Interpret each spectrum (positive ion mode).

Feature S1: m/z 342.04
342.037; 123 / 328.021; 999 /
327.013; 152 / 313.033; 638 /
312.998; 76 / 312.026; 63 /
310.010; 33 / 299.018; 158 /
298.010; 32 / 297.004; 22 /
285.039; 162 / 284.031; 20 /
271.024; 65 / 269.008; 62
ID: Probably not a sample metabolite as such: iron adduct ion, FeC13H18O7+. Retention time: 4.1 min.

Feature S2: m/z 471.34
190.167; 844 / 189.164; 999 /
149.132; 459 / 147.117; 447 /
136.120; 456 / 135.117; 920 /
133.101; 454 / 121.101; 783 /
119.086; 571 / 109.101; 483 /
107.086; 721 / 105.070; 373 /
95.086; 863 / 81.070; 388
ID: Fragments with one fitting formula: 135.117 C10H15+, 119.086 C9H11+, 109.101 C8H13+, 107.086 C8H11+, 95.086 C7H11+. Retention time: 4.1 min.

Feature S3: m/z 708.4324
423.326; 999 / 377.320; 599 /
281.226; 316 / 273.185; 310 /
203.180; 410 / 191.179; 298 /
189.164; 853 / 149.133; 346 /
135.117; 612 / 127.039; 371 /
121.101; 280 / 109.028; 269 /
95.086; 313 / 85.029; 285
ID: Fragments with one fitting formula: 149.133 C11H17+, 135.117 C10H15+, 127.039 C6H7O3+, 95.086 C7H11+, 85.029 C4H5O2+. Retention time: 4.2 min.

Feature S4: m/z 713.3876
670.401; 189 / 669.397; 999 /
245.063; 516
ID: Unknown. Retention time: 4.2 min.

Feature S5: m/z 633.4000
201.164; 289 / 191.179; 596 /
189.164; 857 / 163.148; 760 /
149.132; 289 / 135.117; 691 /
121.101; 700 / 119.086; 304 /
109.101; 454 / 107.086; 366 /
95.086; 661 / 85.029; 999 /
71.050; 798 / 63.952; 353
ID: Fragments with one fitting formula: 163.148 C12H19+, 135.117 C10H15+, 95.086 C7H11+, 85.029 C4H5O2+, 71.050 C4H7O+. Retention time: 4.2 min.

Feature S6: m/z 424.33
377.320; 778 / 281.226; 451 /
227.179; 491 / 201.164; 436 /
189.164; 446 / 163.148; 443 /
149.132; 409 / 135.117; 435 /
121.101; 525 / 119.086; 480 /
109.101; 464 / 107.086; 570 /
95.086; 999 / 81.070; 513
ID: Tentative composition C29H43O2+. What was isolated is the M+1 isotope of that ion. Retention time: 4.2 min.

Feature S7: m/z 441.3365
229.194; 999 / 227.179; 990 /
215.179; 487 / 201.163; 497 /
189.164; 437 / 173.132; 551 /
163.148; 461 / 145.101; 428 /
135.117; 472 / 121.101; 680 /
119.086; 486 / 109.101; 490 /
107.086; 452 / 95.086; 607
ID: Fragments with one fitting formula: 173.132 C13H17+, 135.117 C10H15+, 119.086 C9H11+, 109.101 C8H13+, 95.086 C7H11+. Retention time: 4.2 min.

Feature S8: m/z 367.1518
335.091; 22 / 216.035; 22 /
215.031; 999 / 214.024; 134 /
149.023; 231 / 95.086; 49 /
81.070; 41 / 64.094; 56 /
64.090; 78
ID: Unassigned. Retention time: 4.2 min.

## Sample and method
Sample origin: Euphorbiaceae
MS platform: Q-Exactive Plus
Preparation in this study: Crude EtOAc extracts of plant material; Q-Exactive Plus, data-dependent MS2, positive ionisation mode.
Extract: ethyl acetate
Setting: New Caledonia
Material: plant crude extract
Method: Q-Exactive Plus, ddMS2, positive mode
Dataset: New Caledonian Euphorbiaceae part1
Tags: euphorbiaceae, new-caledonia
